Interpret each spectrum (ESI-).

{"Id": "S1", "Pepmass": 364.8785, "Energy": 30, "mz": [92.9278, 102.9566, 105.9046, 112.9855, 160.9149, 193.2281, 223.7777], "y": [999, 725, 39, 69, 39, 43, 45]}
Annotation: Reads as salt cluster ion (C4O4Cl2F6Na3-). (p = 0.90). RT = 1003 s

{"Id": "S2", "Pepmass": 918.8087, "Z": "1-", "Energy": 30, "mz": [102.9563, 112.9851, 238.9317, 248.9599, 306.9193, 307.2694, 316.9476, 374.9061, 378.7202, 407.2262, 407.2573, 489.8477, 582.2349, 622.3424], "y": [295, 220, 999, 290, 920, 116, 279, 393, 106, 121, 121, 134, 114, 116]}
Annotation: Reads as salt cluster ion (C13H13O26ClNa13-). (p = 0.91). RT = 1003 s

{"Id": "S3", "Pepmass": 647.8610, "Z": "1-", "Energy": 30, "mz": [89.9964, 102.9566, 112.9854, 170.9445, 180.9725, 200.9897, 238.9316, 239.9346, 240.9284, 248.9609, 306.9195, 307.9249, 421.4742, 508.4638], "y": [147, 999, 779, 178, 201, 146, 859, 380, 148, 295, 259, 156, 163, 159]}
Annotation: Reads as inorganic or metal-containing ion. (p = 0.80). RT = 1003 s

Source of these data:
Sample origin: Helicoverpa armigera
MS platform: Thermo Fusion Tribrid Orbitrap
Sample metadata: material: whole larvae; method: negative mode; treatment: artificial diet with rCanPI-7 protease inhibitor; medium: artificial diet; time: early response (0.5-6 h); sample source: Early
Project: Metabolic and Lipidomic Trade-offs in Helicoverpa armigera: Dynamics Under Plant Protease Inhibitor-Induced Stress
